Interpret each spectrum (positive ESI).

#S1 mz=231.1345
79.054 / 6 [C6H7+ loss of C5H8N6] | 84.958 / 7 | 103.049 / 6 | 105.069 / 100 | 106.073 / 4 | 127.072 / 7 | 139.070 / 16 | 231.134 / 15 [precursor]
What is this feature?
Tentatively 2-N-[(2-methylphenyl)methyl]-1,3,5-triazine-2,4,6-triamine, Cc1ccccc1CNc1nc(N)nc(N)n1 (C11H14N6, [M+H]+). (p = 0.50). Elutes at 211 s.
Structure candidates for C11H14N6 [M+H]+, most likely first: 0.50 2-N-[(2-methylphenyl)methyl]-1,3,5-triazine-2,4,6-triamine, Cc1ccccc1CNc1nc(N)nc(N)n1 | 0.04 2-N-[(4-methylphenyl)methyl]-1,3,5-triazine-2,4,6-triamine, Cc1ccc(CNc2nc(N)nc(N)n2)cc1 | 0.46 something else

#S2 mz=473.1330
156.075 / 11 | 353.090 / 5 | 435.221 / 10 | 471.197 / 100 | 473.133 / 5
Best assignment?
C18H25N4O9S+; most likely C18H24N4O9S as [M+H]+. No structure assigned. Some main peaks are unassigned, so the spectrum may be mixed. Elutes at 227 s.

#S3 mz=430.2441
99.043 / 7 [C5H7O2+] | 102.090 / 4 [C5H12NO+] | 115.038 / 16 [C5H7O3+ (*C(=O)CCC(=O)OC)] | 123.116 / 21 [C9H15+] | 159.065 / 37 [C7H11O4+ (*CCOC(=O)CCC(=O)OC)] | 176.091 / 5 [C7H14NO4+] | 216.122 / 100 [C10H18NO4+] | 217.125 / 12 | 242.138 / 8 [C12H20NO4+ loss of C9H16O4] | 430.243 / 11 [precursor]
Annotation?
Likely COC(=O)CCC(=O)OCCN1C(C)(C)CC(OC(=O)CCC(=O)OC)CC1(C)C (C21H35NO8, [M+H]+). (p = 0.78). Elutes at 239 s.
Structure candidates for C21H35NO8 [M+H]+, most likely first: 0.78 COC(=O)CCC(=O)OCCN1C(C)(C)CC(OC(=O)CCC(=O)OC)CC1(C)C | 0.22 something else

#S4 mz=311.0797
92.049 / 11 [C6H6N+ (*c1ccc(N)cc1)] | 108.044 / 31 [C6H6NO+] | 154.061 / 7 [C6H8N3O2+ (*Nc1cc(OC)nc(OC)n1)] | 155.068 / 7 | 156.010 / 38 [C6H6NO2S+ (*S(=O)(=O)c1ccc(N)cc1)] | 156.076 / 100 [C6H10N3O2+ (*Nc1cc(OC)nc(OC)n1)] | 157.078 / 6 | 173.057 / 8 | 218.022 / 9 [C6H8N3O4S+ (*S(=O)(=O)Nc1cc(OC)nc(OC)n1)] | 230.079 / 5 | 245.102 / 11 [C12H13N4O2+ loss of H2O2S] | 311.080 / 21 [precursor]
Annotation?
Likely Sulfadimethoxine, COc1cc(NS(=O)(=O)c2ccc(N)cc2)nc(OC)n1 (C12H14N4O4S, [M+H]+). (p = 0.79). Elutes at 266 s.
Structure candidates for C12H14N4O4S [M+H]+, most likely first: 0.79 Sulfadimethoxine, COc1cc(NS(=O)(=O)c2ccc(N)cc2)nc(OC)n1 | 0.09 sulphamoprine, COc1cc(OC)nc(NS(=O)(=O)c2ccc(N)cc2)n1 | 0.05 Sulfadoxine, COc1ncnc(NS(=O)(=O)c2ccc(N)cc2)c1OC | 0.07 something else

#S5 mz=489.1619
140.069 / 1 | 345.196 / 2 | 355.036 / 1 | 417.210 / 1 | 453.187 / 10 [C24H30NaO7+ loss of HCl] | 454.189 / 2 | 455.186 / 2 | 486.243 / 1 | 489.163 / 100 [precursor]
Best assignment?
Best ion formula, uncertain: C24H31ClNaO7+. A better scan would help confirm this. (p = 0.73). Elutes at 266 s.

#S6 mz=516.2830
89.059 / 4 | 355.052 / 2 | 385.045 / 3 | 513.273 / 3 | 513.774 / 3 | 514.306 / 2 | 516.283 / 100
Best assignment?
Best ion formula, uncertain: C22H46NO10S+. A better scan would help confirm this. Elutes at 268 s.

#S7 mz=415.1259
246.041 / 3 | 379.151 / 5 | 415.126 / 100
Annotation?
Best ion formula, uncertain: C25H25ClNaS+. A better scan would help confirm this. Elutes at 271 s.

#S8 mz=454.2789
262.219 / 7 | 290.210 / 79 [C18H28NO2+ loss of C6H12O5] | 291.214 / 11 | 308.222 / 11 [C18H30NO3+ loss of C6H10O4] | 309.229 / 4 | 436.267 / 9 [C24H38NO6+ loss of H2O] | 454.280 / 100 [precursor]
Annotation?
C24H40NO7+; most likely C24H39NO7 as [M+H]+. No structure assigned. (p = 0.87). Elutes at 274 s.

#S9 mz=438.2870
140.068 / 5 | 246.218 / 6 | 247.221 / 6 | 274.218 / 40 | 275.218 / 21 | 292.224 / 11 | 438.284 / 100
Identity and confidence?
Best ion formula, uncertain: C24H40NO6+. A better scan would help confirm this. Elutes at 281 s.

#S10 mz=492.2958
121.103 / 6 | 346.238 / 7 [C21H32NO3+ loss of C6H10O4] | 364.248 / 11 [C21H34NO4+ loss of C6H8O3] | 490.268 / 5 | 492.294 / 100 [precursor]
Annotation?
Best ion formula, uncertain: C27H42NO7+. A better scan would help confirm this. (p = 0.80). Elutes at 283 s.

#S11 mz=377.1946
107.049 / 10 [C7H7O+] | 135.079 / 100 [C9H11O+] | 136.081 / 12 | 157.098 / 5 | 209.117 / 42 [C12H17O3+ (*C(C)(C)c1ccc(OCC(O)CO)cc1)] | 216.883 / 6
Annotation?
Likely Bisphenol A bis(2,3-dihydroxypropyl) ether, CC(C)(c1ccc(OCC(O)CO)cc1)c1ccc(OCC(O)CO)cc1 (C21H28O6, [M+H]+). (p = 0.85). Elutes at 291 s.
Structure candidates for C21H28O6 [M+H]+, most likely first: 0.85 Bisphenol A bis(2,3-dihydroxypropyl) ether, CC(C)(c1ccc(OCC(O)CO)cc1)c1ccc(OCC(O)CO)cc1 | 0.15 something else

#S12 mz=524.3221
322.878 / 5 | 353.226 / 5 | 360.254 / 22 [C22H34NO3+ loss of C6H12O5] | 361.254 / 8 [C19H37O6+ loss of C9H9NO2] | 378.258 / 5 | 492.293 / 5 [C27H42NO7+ loss of CH4O] | 493.304 / 5 | 521.257 / 5 | 522.307 / 8 | 524.322 / 100 [precursor]
Which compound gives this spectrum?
C28H46NO8+; most likely C28H45NO8 as [M+H]+. No structure assigned. (p = 0.89). Elutes at 297 s.

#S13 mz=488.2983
86.097 / 1 [C5H12N+] | 229.080 / 1 | 413.268 / 13 [C26H37O4+ loss of H6NNaO2] | 414.271 / 2 | 470.287 / 8 [C26H41NNaO5+ loss of H2O] | 471.292 / 4 | 488.298 / 100 [precursor]
What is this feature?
[M+Na]+ of C26H43NO6; probably glycocholic acid, CC(CCC(=O)NCC(=O)O)C1CCC2C3C(O)CC4CC(O)CCC4(C)C3CC(O)C12C or a near isomer. (p = 0.81). Elutes at 320 s.
Structure candidates for C26H43NO6 [M+Na]+, most likely first: 0.39 glycocholic acid, CC(CCC(=O)NCC(=O)O)C1CCC2C3C(O)CC4CC(O)CCC4(C)C3CC(O)C12C | 0.11 CC(CCC(=O)NCC(=O)O)C1CCC2C3CC(O)C4CC(O)CCC4(C)C3CC(O)C12C | 0.05 CC(CCC(=O)NCC(=O)O)C1CCC2C3(O)CCC4CC(O)CCC4(C)C3CC(O)C12C | 0.45 something else

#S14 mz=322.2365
122.060 / 3 [C7H8NO+] | 123.067 / 3 | 136.075 / 4 [C8H10NO+ loss of C11H22O2] | 179.128 / 7 | 192.138 / 2 [C12H18NO+ loss of C7H14O2] | 262.216 / 7 [C17H28NO+ loss of C2H4O2] | 290.212 / 45 [C18H28NO2+ loss of CH4O] | 291.214 / 10 | 322.237 / 100 [precursor]
Annotation?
[M+H]+ of C19H31NO3; a weak lead is methyl 12-(5-hydroxy-6-methyl-2-pyridinyl)dodecanoate, COC(=O)CCCCCCCCCCCc1ccc(O)c(C)n1 or something close to it. (p = 0.50). Elutes at 320 s.
Structure candidates for C19H31NO3 [M+H]+, most likely first: 0.27 methyl 12-(5-hydroxy-6-methyl-2-pyridinyl)dodecanoate, COC(=O)CCCCCCCCCCCc1ccc(O)c(C)n1 | 0.73 something else

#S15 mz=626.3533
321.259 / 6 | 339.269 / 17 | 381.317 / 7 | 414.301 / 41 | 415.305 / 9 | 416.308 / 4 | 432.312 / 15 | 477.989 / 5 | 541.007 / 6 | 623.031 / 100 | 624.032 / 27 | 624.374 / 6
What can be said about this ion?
C32H52NO11+; most likely C32H51NO11 as [M+H]+. No structure assigned. Some main peaks are unassigned, so the spectrum may be mixed. Elutes at 323 s.

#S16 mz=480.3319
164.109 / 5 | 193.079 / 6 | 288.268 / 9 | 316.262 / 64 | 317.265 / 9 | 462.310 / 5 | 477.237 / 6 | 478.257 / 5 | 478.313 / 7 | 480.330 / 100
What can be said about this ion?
Tentative formulas, best first: C27H46NO6+, score 0.49. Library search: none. Elutes at 335 s.

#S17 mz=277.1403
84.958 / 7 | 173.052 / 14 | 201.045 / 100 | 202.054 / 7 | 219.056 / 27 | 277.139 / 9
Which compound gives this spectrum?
Ion formula C14H22NaO4+; adduct and structure open. Another ion of the same compound would help confirm this. Some main peaks are unassigned, so the spectrum may be mixed. Elutes at 336 s.

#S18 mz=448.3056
107.084 / 10 [C8H11+] | 109.102 / 14 | 145.100 / 36 [C11H13+] | 149.133 / 17 | 159.117 / 17 [C12H15+] | 199.146 / 15 [C15H19+] | 213.164 / 30 [C16H21+] | 215.179 / 14 [C16H23+] | 227.180 / 10 | 245.153 / 13 [C16H21O2+] | 255.172 / 10 [C18H23O+ loss of C8H19NO4] | 309.259 / 100 | 310.261 / 28 | 319.239 / 11 [C24H31+ loss of C2H11NO5] | 337.251 / 33 [C24H33O+ loss of C2H9NO4] | 338.254 / 11 | 355.262 / 39 [C24H35O2+ loss of C2H7NO3] | 356.267 / 17
Which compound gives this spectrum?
Ion formula C26H42NO5+; adduct and structure open. (p = 1.00). Elutes at 337 s.

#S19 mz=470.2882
288.232 / 6 [C19H30NO+ loss of C7H11NaO4] | 395.258 / 5 [C26H35O3+ loss of H6NNaO2] | 434.292 / 5 | 470.288 / 100 [precursor]
Annotation?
C26H41NNaO5+; most likely C26H41NO5 as [M+Na]+. No structure assigned. Another ion of the same compound would help confirm this. (p = 0.89). Elutes at 338 s.

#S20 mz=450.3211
133.100 / 12 [C10H13+] | 147.116 / 10 [C11H15+] | 149.132 / 15 [C11H17+] | 158.081 / 20 [C7H12NO3+ (*C(C)CCC(=O)NCC(=O)O)] | 159.116 / 10 [C12H15+] | 161.132 / 16 [C12H17+] | 163.111 / 14 [C11H15O+] | 175.148 / 19 [C13H19+] | 177.126 / 14 [C12H17O+] | 201.163 / 31 [C15H21+] | 215.178 / 26 [C16H23+] | 229.157 / 10 [C16H21O+] | 321.256 / 39 [C24H33+ loss of C2H11NO5] | 322.261 / 10 | 339.267 / 67 [C24H35O+ loss of C2H9NO4] | 340.271 / 14 | 414.300 / 100 [C26H40NO3+ loss of 2 H2O] | 415.302 / 31
What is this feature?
Likely Glycoursodeoxycholic acid, CC(CCC(=O)NCC(=O)O)C1CCC2C3C(O)CC4CC(O)CCC4(C)C3CCC12C (C26H43NO5, [M+H]+). Likely class: Steroids and steroid derivatives. (p = 0.84). Elutes at 351 s.
Structure candidates for C26H43NO5 [M+H]+, most likely first: 0.84 Glycoursodeoxycholic acid, CC(CCC(=O)NCC(=O)O)C1CCC2C3C(O)CC4CC(O)CCC4(C)C3CCC12C | 0.03 glycodeoxycholic acid, CC(CCC(=O)NCC(=O)O)C1CCC2C3CCC4CC(O)CCC4(C)C3CC(O)C12C | 0.13 something else

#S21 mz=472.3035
397.280 / 3 | 398.276 / 2 | 454.293 / 10 [C26H41NNaO4+ loss of H2O] | 455.296 / 4 | 456.294 / 1 | 472.303 / 100 [precursor]
Identity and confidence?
[M+Na]+ of C26H43NO5; a weak lead is Glycoursodeoxycholic acid, CC(CCC(=O)NCC(=O)O)C1CCC2C3C(O)CC4CC(O)CCC4(C)C3CCC12C or something close to it. (p = 0.53). Elutes at 352 s.

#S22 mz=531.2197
309.184 / 33 [C21H25O2+] | 310.184 / 11 | 327.192 / 5 | 355.187 / 90 | 356.190 / 23 | 373.197 / 5 | 485.215 / 10 [C25H34NaO8+ loss of CH2O2] | 531.219 / 100 [precursor]
What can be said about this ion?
C26H36NaO10+; most likely C26H36O10 as [M+Na]+. No structure assigned. (p = 0.89). Elutes at 361 s.

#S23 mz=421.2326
141.085 / 5 | 146.980 / 52 [C2H5NaO4P+] | 203.044 / 8 [C6H13NaO4P+] | 221.055 / 33 | 222.061 / 3 | 245.076 / 3 [C7H18O7P+ loss of C11H21Na] | 321.143 / 60 [C12H27NaO6P+ loss of C6H12O] | 322.147 / 9 | 365.129 / 3 | 419.183 / 67 | 421.232 / 100 [precursor]
Identity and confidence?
C18H39NaO7P+; most likely C18H39O7P as [M+Na]+. No structure assigned. (p = 0.95). Elutes at 442 s.
Structure candidates for C18H39O7P [M+Na]+, most likely first: 0.16 Tri(butoxyethyl)phosphate, CCCCOCCOP(=O)(OCCOCCCC)OCCOCCCC | 0.84 something else

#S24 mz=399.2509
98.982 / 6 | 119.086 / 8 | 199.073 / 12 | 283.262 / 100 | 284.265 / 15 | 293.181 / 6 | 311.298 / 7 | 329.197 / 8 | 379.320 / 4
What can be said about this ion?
Best ion formula, uncertain: C18H40O7P+. Some main peaks are unassigned, so the spectrum may be mixed. Elutes at 442 s.

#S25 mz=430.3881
311.294 / 100 [C20H39O2+ loss of C5H13NO2] | 312.298 / 28 | 313.302 / 8 | 430.387 / 11 [precursor]
Best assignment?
[M]+ of C25H52NO4; a weak lead is bis(2-hydroxyethyl)-methyl-(2-octadecanoyloxyethyl)azanium, CCCCCCCCCCCCCCCCCC(=O)OCC[N+](C)(CCO)CCO or something close to it. (p = 0.62). Elutes at 483 s.
Structure candidates, most likely first: 0.62 bis(2-hydroxyethyl)-methyl-(2-octadecanoyloxyethyl)azanium, CCCCCCCCCCCCCCCCCC(=O)OCC[N+](C)(CCO)CCO as [M]+ | 0.04 2-(2-prop-2-enoxyethoxy)ethyl octadecanoate, C=CCOCCOCCOC(=O)CCCCCCCCCCCCCCCCC as [M+NH4]+ | 0.03 2-[2-[2-(methylamino)ethoxy]ethoxy]ethyl octadecanoate, CCCCCCCCCCCCCCCCCC(=O)OCCOCCOCCNC as [M+H]+ | 0.31 something else

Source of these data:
Species: Homo sapiens
MS platform: maXis
Preparation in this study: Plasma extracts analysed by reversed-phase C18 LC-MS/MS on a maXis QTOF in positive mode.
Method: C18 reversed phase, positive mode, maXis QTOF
Material: blood plasma
Project: ONR - Human-Plasma - QTOF
